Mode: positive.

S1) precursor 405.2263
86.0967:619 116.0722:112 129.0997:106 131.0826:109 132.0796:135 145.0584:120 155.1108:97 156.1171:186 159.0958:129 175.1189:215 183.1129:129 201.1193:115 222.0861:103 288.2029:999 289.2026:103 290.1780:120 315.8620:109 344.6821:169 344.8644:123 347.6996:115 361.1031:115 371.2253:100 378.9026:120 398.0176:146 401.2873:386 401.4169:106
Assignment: Fragments with one fitting formula: 145.0584 C5H9N2O3+, 86.0967 C5H12N+. Commonly read as 86.0967 (leucine or isoleucine immonium), though other structures fit. No confident formula. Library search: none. It comes off at 2.4 min.

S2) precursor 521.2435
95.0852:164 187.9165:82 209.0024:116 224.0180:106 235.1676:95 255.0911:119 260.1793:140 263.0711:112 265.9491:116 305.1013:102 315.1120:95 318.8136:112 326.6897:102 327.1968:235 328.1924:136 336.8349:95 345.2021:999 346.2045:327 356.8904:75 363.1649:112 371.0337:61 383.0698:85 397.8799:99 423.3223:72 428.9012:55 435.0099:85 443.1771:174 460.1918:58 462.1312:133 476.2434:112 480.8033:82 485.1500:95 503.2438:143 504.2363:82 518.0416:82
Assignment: Best ion formula, uncertain: C27H37O10+. A better scan would help confirm this. It comes off at 4.0 min.
Chance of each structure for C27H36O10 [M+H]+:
- 0.14 CCCCCc1cc(O)c2c(c1)OC(C)(C)C1CCC(C(=O)OC3OC(C(=O)O)C(O)C(O)C3O)=CC21
- 0.86 something else
Assigned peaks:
- 363.1649: C16H27O9+
- 345.2021: C21H29O4+
- 305.1013: C16H17O6+
- 263.0711: C17H11O3+
- 235.1676: C15H23O2+
- 95.0852: C7H11+

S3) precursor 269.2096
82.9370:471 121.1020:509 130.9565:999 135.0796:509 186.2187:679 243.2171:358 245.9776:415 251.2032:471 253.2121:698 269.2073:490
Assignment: The ion is C16H29O3+. A better scan would help confirm this. Much of the strong signal is not assigned to this ion. It comes off at 4.3 min.

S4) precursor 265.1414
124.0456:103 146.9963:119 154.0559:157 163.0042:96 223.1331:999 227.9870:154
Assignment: Likely formula C15H20O4 ([M+H]+, ion C15H21O4+). A better scan would help confirm this. It comes off at 4.3 min.
Assigned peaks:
- 223.1331: C13H19O3+ loss of C2H2O

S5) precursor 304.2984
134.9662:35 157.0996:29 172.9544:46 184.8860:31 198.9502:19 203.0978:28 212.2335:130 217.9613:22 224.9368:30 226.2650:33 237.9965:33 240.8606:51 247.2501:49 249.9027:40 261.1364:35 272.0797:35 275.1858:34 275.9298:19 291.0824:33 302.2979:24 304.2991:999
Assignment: The ion is C21H38N+. A better scan would help confirm this. It comes off at 4.4 min.

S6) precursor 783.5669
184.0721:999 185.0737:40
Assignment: Tentatively the lipid PC 36:4 (C44H80NO8P, [M+H]+). The selected precursor is its M+1 isotope peak. It comes off at 5.1 min.

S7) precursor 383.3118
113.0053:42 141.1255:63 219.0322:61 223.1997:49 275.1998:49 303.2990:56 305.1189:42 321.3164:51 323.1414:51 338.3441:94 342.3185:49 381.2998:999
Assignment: Best ion formula, uncertain: C21H44NaO4+. Another ion of the same compound would help confirm this. It comes off at 5.5 min.

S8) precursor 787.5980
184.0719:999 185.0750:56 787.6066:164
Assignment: Best ion formula, uncertain: C43H84N2O8P+. It comes off at 5.6 min.
Assigned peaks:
- 184.0719: C5H15NO4P+

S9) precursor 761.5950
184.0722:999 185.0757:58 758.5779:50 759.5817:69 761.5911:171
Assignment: Best ion formula, uncertain: C42H83NO8P+. The selected precursor is its M+1 isotope peak. It comes off at 5.8 min.

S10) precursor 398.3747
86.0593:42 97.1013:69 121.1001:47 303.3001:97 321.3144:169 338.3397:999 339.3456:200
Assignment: Best ion formula, uncertain: C23H48N3O2+. It comes off at 5.9 min.
Assigned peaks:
- 338.3397: C22H44NO+ loss of CH4N2O
- 321.3144: C22H41O+ loss of CH7N3O
- 121.1001: C9H13+
- 97.1013: C7H13+
- 86.0593: C4H8NO+

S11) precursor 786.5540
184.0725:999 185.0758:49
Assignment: Best ion formula, uncertain: C43H81NO9P+. It comes off at 6.0 min.
Assigned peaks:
- 184.0725: C5H15NO4P+

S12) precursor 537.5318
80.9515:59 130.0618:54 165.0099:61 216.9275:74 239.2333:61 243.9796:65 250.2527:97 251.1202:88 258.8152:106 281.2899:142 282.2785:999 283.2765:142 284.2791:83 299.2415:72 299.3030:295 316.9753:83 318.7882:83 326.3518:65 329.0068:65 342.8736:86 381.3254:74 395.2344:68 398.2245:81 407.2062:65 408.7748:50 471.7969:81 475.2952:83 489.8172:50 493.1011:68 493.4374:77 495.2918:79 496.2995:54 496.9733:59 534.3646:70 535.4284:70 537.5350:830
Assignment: [M+H]+ of C34H68N2O2; a weak lead is N-[2-(hexadecanoylamino)ethyl]hexadecanamide, CCCCCCCCCCCCCCCC(=O)NCCNC(=O)CCCCCCCCCCCCCCC or something close to it. A better scan would help confirm this. It comes off at 6.0 min.
Chance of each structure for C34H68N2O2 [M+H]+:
- 0.62 N-[2-(hexadecanoylamino)ethyl]hexadecanamide, CCCCCCCCCCCCCCCC(=O)NCCNC(=O)CCCCCCCCCCCCCCC
- 0.38 something else
Assigned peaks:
- 537.5350: C34H69N2O2+ precursor
- 299.3030: C18H39N2O+
- 282.2785: C18H36NO+
- 250.2527: C17H32N+
- 239.2333: C16H31O+

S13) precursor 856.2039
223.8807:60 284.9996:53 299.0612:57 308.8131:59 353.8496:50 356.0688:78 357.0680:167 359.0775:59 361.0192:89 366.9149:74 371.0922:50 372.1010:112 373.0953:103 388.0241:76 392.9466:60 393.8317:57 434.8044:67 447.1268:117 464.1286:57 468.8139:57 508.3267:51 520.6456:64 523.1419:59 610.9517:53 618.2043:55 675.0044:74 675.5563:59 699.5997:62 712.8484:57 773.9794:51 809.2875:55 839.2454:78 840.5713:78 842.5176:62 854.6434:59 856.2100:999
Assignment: Best ion formula, uncertain: C42H40NaO18+. The selected precursor is its M+1 isotope peak. It comes off at 6.8 min.

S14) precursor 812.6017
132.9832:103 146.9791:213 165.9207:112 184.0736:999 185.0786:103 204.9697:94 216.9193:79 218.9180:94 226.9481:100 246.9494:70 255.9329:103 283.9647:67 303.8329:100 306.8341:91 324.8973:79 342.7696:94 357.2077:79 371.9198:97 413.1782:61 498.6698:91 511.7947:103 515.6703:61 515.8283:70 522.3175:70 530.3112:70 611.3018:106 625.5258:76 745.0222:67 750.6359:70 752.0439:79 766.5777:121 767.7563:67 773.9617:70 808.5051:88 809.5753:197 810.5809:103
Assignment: Best ion formula, uncertain: C46H85NO8P+. The selected precursor is its M+2 isotope peak. It comes off at 7.4 min.

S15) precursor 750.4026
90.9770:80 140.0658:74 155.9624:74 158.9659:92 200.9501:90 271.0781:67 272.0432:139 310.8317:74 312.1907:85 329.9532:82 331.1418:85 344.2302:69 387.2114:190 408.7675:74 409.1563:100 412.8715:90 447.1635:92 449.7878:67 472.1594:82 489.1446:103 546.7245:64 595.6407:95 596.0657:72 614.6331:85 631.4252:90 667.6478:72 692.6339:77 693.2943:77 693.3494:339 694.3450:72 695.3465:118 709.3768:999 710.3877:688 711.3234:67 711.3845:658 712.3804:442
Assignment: Candidate ion formulas, none certain: C32H65NO16P+ (score 0.10, explains 86%). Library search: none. It comes off at 7.4 min.

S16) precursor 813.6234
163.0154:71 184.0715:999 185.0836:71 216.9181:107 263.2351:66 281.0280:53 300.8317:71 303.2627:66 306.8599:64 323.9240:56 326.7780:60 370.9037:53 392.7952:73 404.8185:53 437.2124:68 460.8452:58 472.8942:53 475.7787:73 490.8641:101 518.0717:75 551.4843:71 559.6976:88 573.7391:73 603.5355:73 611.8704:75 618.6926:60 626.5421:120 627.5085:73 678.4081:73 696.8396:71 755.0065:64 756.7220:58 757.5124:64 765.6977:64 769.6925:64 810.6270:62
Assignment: Best ion formula, uncertain: C46H87NO8P+. The selected precursor is its M+1 isotope peak. It comes off at 7.4 min.

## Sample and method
Source: Homo sapiens
MS platform: maXis
Study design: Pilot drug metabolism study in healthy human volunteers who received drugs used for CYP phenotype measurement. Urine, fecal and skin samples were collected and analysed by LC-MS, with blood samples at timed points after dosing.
Project: DrugMetabolism
Keywords: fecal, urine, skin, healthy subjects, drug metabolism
